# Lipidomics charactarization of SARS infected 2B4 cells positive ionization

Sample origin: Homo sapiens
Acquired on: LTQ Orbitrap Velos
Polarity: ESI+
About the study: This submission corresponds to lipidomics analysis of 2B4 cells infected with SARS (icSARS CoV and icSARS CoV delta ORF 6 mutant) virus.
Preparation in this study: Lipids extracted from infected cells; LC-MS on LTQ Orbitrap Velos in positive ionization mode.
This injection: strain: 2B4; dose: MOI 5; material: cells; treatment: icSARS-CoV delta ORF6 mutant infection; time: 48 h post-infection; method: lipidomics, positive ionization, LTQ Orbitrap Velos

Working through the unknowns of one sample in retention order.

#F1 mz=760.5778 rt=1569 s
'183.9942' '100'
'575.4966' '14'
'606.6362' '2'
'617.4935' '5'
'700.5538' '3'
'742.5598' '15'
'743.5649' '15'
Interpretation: The ion is C42H83NO8P+. A better scan would help confirm this. (p = 0.95).
Assigned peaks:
- 575.4966 = C37H67O4+

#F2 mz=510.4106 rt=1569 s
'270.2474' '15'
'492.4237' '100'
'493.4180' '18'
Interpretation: The ion is C30H56NO5+. A better scan would help confirm this. Some main peaks are unassigned, so the spectrum may be mixed.

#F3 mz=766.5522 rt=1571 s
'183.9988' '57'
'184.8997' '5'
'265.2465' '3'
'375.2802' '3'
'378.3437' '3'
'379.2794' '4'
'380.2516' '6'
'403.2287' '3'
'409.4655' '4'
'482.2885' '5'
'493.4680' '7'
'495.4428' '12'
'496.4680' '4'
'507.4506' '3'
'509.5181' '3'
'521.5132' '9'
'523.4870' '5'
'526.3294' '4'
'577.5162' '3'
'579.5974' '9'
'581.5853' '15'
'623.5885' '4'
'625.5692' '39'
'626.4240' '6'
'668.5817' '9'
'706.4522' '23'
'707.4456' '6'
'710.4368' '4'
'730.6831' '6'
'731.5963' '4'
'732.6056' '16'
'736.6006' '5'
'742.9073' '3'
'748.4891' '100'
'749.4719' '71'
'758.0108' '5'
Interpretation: Ion formula probably C40H81NO10P+. Some main peaks are unassigned, so the spectrum may be mixed.

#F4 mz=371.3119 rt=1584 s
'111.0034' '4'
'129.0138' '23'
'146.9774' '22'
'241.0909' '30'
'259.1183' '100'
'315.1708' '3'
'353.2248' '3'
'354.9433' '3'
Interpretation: The ion is C22H43O4+. A better scan would help confirm this. Some main peaks are unassigned, so the spectrum may be mixed.

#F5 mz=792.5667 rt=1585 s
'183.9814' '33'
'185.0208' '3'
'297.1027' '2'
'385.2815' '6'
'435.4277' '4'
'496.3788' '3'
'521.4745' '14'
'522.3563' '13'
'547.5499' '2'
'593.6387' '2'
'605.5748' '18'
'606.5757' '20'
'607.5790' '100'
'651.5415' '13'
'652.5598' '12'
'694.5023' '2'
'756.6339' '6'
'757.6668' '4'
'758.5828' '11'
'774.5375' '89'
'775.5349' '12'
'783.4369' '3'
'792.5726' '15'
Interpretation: Probably PS 36:0, C42H82NO10P, as [M+H]+. A better scan would help confirm this. (p = 0.86).
Assigned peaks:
- 606.5757 = C39H76NO3+
- 651.5415 = C40H76O4P+
- 652.5598 = C36H79NO6P+
- 774.5375 = C42H79O10P+•
- 792.5726 = C42H83NO10P+ (precursor)

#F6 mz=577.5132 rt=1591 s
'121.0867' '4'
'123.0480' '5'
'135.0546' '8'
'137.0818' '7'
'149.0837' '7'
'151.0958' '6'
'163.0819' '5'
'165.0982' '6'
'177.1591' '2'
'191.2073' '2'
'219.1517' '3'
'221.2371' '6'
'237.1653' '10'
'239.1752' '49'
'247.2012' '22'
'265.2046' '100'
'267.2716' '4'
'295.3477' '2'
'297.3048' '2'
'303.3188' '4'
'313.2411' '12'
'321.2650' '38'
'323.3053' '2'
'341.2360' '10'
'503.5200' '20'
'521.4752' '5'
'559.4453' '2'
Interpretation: The ion is C37H69O4+. A better scan would help confirm this.

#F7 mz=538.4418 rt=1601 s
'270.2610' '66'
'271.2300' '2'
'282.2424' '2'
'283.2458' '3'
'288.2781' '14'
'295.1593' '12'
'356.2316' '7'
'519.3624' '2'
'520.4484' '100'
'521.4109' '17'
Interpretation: Ion formula probably C32H60NO5+. A better scan would help confirm this.

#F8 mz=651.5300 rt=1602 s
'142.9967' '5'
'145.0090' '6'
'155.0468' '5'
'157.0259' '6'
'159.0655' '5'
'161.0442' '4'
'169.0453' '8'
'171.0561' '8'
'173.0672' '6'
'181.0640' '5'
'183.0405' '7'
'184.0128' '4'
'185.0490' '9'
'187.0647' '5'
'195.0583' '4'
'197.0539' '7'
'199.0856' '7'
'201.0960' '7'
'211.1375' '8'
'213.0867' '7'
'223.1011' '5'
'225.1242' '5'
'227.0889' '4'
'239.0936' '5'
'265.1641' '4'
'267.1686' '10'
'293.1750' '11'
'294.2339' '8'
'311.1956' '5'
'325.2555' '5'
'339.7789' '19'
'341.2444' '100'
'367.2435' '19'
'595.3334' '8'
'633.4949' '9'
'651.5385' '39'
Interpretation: Likely formula C43H72O5 ([M+H-H2O]+, ion C43H71O4+). Class: Glycerolipids. A better scan would help confirm this. (p = 0.88).
Assigned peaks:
- 181.0640 = C13H9O+
- 341.2444 = C23H33O2+
